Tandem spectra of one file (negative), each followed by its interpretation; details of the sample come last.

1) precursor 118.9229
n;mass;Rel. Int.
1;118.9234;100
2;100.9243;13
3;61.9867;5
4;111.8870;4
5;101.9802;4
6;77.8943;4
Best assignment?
Likely inorganic or metal-containing ion. Confidence 0.65. The spectrum may be mixed. Elutes at 26.8 min. Collision energy 21.5.

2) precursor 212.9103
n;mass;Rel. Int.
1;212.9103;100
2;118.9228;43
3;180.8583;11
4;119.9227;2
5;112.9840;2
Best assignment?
Likely inorganic or metal-containing ion. Confidence 0.80. Elutes at 26.8 min. Collision energy 21.5.

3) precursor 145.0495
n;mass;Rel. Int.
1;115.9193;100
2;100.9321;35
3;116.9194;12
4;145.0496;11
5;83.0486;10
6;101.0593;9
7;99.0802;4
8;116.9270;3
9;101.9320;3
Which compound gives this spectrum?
Likely inorganic or metal-containing ion. Confidence 0.80. The spectrum may be mixed. Elutes at 26.8 min. Collision energy 21.5.

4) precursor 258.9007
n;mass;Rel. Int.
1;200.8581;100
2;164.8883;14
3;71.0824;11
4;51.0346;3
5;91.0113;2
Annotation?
Likely inorganic or metal-containing ion. Confidence 0.65. Elutes at 26.8 min. Collision energy 21.5.

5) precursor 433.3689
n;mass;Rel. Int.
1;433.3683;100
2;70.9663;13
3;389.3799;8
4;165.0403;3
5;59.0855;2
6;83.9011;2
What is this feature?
Composition C28H49O3-; not identified further. Elutes at 26.8 min. Collision energy 21.5.

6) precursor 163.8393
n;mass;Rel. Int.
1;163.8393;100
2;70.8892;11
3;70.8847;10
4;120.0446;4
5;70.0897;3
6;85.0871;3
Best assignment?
Likely inorganic or metal-containing ion. A better scan would help confirm this. Confidence 0.78. Elutes at 26.8 min. Collision energy 21.5.

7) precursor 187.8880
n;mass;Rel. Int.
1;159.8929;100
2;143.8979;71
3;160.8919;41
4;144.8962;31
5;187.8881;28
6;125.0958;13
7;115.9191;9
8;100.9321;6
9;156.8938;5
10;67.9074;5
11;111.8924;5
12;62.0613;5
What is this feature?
Likely inorganic or metal-containing ion. Confidence 0.80. Elutes at 26.8 min. Collision energy 21.5.

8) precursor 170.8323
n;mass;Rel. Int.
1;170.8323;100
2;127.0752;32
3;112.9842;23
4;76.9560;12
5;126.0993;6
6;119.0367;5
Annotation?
Likely inorganic or metal-containing ion. A better scan would help confirm this. Confidence 0.78. The spectrum may be mixed. Elutes at 26.8 min. Collision energy 21.5.

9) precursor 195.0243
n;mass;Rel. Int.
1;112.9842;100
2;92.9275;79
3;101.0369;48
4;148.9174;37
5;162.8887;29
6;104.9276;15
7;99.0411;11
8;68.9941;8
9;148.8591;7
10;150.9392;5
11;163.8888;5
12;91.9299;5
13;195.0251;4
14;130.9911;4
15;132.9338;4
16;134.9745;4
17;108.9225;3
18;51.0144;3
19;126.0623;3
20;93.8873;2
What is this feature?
Likely inorganic or metal-containing ion. Confidence 0.80. The spectrum may be mixed. Elutes at 26.8 min. Collision energy 21.5.

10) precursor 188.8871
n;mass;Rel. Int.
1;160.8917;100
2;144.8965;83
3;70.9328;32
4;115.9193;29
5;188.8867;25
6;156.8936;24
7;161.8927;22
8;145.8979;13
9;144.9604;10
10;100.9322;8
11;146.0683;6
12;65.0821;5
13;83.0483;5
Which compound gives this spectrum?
Likely inorganic or metal-containing ion. Confidence 0.80. Elutes at 26.8 min. Collision energy 21.5.

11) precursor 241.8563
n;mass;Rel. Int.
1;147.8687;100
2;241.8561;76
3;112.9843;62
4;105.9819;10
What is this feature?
Likely inorganic or metal-containing ion. A better scan would help confirm this. Confidence 0.78. Elutes at 26.8 min. Collision energy 21.5.

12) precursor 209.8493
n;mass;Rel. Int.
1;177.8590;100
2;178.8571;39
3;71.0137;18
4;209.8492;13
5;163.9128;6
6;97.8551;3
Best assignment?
Likely inorganic or metal-containing ion. A better scan would help confirm this. Confidence 0.78. Elutes at 26.8 min. Collision energy 21.5.

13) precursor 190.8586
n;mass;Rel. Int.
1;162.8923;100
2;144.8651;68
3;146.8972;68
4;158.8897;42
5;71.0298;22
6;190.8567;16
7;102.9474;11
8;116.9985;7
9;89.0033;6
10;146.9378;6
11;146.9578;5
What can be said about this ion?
Likely inorganic or metal-containing ion. Confidence 0.80. The spectrum may be mixed. Elutes at 26.8 min. Collision energy 21.5.

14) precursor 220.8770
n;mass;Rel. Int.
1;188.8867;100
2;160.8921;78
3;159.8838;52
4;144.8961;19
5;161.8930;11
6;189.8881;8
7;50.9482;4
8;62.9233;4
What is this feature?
Likely inorganic or metal-containing ion. Confidence 0.80. Elutes at 26.8 min. Collision energy 21.5.

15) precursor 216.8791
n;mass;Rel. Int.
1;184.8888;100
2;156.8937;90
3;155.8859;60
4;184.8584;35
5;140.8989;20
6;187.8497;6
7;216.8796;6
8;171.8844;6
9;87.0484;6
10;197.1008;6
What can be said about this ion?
Likely inorganic or metal-containing ion. Confidence 0.80. Elutes at 26.9 min. Collision energy 21.5.

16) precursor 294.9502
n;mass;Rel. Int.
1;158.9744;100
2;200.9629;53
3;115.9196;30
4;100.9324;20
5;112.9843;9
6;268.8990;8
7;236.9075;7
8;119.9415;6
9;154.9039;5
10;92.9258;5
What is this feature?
Likely inorganic or metal-containing ion. Confidence 0.80. Elutes at 26.9 min. Collision energy 21.5.

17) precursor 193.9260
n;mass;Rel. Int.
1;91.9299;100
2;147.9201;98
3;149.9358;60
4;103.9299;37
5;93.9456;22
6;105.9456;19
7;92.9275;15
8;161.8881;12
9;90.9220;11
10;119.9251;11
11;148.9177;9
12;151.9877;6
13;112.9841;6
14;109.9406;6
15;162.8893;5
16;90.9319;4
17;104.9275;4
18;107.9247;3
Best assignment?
Likely inorganic or metal-containing ion. Confidence 0.80. Elutes at 26.9 min. Collision energy 21.5.

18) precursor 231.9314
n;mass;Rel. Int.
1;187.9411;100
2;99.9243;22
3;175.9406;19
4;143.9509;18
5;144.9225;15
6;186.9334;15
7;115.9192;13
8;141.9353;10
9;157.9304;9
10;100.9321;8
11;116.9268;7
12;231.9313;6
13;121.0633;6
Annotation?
Likely inorganic or metal-containing ion. Confidence 0.80. Elutes at 26.9 min. Collision energy 21.5.

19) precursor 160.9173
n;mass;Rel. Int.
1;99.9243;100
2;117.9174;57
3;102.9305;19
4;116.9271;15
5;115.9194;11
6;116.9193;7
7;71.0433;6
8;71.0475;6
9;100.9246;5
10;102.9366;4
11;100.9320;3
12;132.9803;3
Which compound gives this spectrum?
Likely inorganic or metal-containing ion. Confidence 0.80. The spectrum may be mixed. Elutes at 26.9 min. Collision energy 21.5.

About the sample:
Sample origin: Solanum lycopersicum
Instrument: Thermo Q Exactive Plus Orbitrap
Method: C30 reversed phase, negative mode
Strain: Moneymaker
Material: roots
Treatment: hypoxia (48 h waterlogging)
Extract: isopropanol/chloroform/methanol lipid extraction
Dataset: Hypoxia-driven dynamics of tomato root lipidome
